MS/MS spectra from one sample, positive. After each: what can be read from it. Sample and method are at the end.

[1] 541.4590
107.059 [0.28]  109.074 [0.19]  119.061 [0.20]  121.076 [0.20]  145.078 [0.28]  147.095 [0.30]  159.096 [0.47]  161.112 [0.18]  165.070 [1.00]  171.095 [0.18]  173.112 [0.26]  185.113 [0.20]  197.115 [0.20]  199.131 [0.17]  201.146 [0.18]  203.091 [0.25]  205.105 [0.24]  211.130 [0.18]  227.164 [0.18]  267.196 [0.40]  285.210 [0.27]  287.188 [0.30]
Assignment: No confident formula. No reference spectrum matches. It comes off at 10.2 min.

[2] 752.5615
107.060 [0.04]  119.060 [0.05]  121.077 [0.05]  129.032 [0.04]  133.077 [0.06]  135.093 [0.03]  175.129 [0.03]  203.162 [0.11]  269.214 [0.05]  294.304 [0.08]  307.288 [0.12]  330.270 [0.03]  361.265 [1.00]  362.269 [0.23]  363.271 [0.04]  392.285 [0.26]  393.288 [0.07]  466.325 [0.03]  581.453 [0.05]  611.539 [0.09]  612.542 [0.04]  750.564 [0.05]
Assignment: A weak lead: PE O-38:5, C43H78NO7P, [M+H]+. A better scan would help confirm this. It comes off at 10.2 min.
Assigned peaks: 581.453: C31H66O7P+; 611.539: C41H71O3+

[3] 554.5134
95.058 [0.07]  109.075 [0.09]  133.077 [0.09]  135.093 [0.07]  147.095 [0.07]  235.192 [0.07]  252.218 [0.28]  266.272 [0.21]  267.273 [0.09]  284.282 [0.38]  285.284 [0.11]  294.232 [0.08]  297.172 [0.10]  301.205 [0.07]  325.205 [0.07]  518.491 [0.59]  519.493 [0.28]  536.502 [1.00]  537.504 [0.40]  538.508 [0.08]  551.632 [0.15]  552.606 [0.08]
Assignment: Precursor loses H2O to 536.502, 2 H2O to 518.491. No confident formula. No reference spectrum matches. It comes off at 10.2 min.

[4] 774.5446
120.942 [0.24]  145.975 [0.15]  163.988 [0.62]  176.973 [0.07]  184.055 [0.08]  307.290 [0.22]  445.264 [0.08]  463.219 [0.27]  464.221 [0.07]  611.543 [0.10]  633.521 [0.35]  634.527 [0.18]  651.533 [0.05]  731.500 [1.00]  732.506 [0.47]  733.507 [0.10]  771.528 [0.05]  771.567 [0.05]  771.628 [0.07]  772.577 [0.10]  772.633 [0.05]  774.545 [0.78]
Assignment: Ion formula probably C43H78NNaO7P+. Another ion of the same compound would help confirm this. It comes off at 10.2 min.
Assigned peaks: 633.521: C41H70NaO3+; 634.527: C37H74NNaO3P+; 731.500: C41H73NaO7P+ (C2H5N lost); 774.545: C43H78NNaO7P+ precursor

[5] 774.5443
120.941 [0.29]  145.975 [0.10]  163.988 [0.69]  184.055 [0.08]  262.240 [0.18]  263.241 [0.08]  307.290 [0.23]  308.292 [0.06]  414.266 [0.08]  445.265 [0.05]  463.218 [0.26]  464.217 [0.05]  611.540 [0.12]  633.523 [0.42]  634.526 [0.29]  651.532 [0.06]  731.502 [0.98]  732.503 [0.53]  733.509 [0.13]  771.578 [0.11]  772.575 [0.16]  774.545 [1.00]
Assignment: Ion formula probably C43H78NNaO7P+. Another ion of the same compound would help confirm this. It comes off at 10.3 min.

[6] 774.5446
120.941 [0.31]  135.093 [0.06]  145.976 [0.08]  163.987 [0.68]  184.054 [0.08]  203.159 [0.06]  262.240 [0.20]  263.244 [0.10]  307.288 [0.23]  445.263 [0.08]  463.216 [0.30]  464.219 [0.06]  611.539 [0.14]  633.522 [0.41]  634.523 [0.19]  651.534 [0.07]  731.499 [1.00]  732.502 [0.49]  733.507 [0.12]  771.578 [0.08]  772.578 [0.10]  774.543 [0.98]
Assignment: Ion formula probably C43H78NNaO7P+. Another ion of the same compound would help confirm this. It comes off at 10.3 min.
Assigned peaks: 731.499: C41H73NaO7P+ (C2H5N lost); 774.543: C43H78NNaO7P+ precursor

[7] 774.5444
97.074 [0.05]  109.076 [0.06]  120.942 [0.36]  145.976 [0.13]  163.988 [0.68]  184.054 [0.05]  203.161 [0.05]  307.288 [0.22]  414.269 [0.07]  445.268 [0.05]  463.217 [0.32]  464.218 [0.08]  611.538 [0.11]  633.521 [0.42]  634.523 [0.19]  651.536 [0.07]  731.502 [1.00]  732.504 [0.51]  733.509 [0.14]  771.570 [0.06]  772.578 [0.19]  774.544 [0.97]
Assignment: Ion formula probably C43H78NNaO7P+. Another ion of the same compound would help confirm this. It comes off at 10.3 min.
Assigned peaks: 145.976: C4H3O4P+•; 445.268: C21H43NaO6P+; 633.521: C41H70NaO3+; 732.504: C41H74NaO7P+•; 774.544: C43H78NNaO7P+ precursor

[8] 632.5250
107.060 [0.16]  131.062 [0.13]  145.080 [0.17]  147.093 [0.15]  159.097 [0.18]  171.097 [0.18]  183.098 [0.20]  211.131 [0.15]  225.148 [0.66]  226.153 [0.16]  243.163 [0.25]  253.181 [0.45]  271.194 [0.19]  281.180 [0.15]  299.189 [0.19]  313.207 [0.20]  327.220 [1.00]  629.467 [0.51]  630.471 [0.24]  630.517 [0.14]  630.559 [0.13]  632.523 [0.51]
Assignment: Ion formula probably C37H71NNaO5+. The call may need more than this one scan. It comes off at 10.4 min.

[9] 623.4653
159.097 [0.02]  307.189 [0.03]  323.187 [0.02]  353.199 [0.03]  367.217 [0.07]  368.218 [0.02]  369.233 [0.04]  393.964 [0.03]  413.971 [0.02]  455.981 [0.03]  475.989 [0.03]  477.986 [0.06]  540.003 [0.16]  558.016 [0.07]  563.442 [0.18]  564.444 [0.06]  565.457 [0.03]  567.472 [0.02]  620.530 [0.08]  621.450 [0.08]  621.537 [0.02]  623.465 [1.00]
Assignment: Precursor loses C2H4O2 to 563.442. No confident formula. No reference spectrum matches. It comes off at 10.4 min.

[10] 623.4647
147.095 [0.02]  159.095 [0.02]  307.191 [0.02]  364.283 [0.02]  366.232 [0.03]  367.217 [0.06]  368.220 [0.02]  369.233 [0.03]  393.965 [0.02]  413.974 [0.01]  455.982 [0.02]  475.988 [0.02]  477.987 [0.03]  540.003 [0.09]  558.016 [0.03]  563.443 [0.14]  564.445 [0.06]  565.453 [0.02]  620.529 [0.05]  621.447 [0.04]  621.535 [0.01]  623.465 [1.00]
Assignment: Precursor loses C2H4O2 to 563.443. No confident formula. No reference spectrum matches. It comes off at 10.4 min.

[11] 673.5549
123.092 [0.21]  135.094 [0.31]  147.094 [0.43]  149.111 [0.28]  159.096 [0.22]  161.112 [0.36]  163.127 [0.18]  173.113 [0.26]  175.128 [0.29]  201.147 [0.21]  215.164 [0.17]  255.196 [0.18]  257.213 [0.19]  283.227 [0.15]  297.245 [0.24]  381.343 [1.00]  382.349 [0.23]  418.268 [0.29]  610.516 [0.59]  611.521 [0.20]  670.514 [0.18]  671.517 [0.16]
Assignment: Small ions: 123.092 C7H11N2+. No confident formula. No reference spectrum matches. It comes off at 10.5 min.

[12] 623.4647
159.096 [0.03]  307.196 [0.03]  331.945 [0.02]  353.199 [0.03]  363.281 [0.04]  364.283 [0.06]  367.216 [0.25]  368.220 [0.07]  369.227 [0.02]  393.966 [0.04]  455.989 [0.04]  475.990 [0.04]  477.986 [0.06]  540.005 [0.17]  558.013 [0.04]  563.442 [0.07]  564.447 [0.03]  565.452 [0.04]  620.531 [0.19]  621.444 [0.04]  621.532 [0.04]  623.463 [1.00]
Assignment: Precursor loses C2H4O2 to 563.442. No confident formula. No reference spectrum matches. It comes off at 10.5 min.

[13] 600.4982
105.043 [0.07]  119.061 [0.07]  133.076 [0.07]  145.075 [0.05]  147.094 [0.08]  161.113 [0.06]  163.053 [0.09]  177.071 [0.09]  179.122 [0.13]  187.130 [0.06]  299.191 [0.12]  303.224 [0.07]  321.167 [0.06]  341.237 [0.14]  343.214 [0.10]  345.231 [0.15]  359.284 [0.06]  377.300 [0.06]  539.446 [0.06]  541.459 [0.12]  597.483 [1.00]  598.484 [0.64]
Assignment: Small ions: 119.061 C7H7N2+. No confident formula. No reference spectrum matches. It comes off at 10.6 min.

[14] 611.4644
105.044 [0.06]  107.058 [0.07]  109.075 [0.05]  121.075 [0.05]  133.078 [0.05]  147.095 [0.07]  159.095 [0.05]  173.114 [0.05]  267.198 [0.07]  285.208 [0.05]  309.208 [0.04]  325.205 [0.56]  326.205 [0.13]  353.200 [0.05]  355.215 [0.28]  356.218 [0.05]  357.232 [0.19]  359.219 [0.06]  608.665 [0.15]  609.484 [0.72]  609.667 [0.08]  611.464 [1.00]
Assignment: Small ions: 109.075 C6H9N2+, 105.044 C6H5N2+. No confident formula. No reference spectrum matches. It comes off at 10.6 min.

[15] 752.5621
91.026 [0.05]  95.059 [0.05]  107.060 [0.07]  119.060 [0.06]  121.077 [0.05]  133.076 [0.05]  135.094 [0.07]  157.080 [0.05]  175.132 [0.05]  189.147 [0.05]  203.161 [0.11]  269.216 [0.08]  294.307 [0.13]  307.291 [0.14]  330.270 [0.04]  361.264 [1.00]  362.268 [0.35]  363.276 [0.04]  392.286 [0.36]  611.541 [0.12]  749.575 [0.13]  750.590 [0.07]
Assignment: Precursor loses C2H8NO4P to 611.541. Small ions: 107.060 C6H7N2+. No confident formula. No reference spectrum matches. It comes off at 10.8 min.

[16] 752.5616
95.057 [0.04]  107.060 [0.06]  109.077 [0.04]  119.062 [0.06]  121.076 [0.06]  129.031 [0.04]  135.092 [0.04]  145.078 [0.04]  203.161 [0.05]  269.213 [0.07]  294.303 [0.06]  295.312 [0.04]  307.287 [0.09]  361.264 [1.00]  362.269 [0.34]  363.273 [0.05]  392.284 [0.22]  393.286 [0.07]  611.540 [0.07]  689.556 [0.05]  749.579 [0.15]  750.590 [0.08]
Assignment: Small ions: 107.060 C6H7N2+. No confident formula. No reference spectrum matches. It comes off at 10.9 min.

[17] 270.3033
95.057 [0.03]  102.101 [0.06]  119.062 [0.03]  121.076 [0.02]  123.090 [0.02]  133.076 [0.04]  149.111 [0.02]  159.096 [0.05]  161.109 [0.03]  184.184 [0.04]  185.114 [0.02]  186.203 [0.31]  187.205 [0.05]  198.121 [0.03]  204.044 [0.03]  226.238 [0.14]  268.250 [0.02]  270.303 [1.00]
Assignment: No confident formula. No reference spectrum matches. It comes off at 10.9 min.

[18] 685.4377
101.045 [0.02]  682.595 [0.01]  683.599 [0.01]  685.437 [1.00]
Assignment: Composition C42H63NaO4P+; not identified further. Another ion of the same compound would help confirm this. It comes off at 11.1 min.

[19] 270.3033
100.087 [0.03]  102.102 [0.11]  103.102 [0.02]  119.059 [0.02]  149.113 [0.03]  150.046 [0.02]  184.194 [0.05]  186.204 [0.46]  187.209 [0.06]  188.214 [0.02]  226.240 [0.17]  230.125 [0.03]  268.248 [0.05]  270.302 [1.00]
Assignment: No confident formula. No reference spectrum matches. It comes off at 11.1 min.

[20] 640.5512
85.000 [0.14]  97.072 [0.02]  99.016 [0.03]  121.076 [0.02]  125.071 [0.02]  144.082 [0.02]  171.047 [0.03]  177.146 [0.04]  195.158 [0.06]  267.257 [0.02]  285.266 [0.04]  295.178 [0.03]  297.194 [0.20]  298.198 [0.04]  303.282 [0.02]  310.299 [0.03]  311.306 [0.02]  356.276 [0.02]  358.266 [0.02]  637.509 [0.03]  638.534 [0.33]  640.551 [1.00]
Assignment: Small ions: 125.071 C6H9N2O+. No confident formula. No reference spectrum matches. It comes off at 11.2 min.

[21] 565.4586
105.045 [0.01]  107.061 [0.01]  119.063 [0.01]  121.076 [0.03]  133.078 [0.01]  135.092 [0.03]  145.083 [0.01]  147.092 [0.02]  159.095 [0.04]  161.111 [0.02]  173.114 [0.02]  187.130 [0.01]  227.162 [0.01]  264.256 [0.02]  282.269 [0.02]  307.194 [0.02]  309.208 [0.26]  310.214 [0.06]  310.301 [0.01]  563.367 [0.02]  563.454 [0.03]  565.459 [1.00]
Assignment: Small ions: 135.092 C8H11N2+. No confident formula. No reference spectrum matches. It comes off at 11.2 min.

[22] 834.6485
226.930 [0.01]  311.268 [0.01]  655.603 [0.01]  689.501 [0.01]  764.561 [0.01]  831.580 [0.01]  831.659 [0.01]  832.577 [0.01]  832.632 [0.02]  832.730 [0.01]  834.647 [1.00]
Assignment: Ion formula probably C47H89NNaO9+. Another ion of the same compound would help confirm this. It comes off at 11.2 min.

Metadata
Source: Sarcophyton glaucum
Mass spectrometer: maXis
Method: C18 reverse phase, ESI positive, maXis
Material: soft coral tissue, dried
Genotype: clade D
Latitude and longitude as deposited: 7.21 N, 134.38 E
Extract: dichloromethane-methanol (1:1)
Dataset: Sarcophyton coral samples from Palau
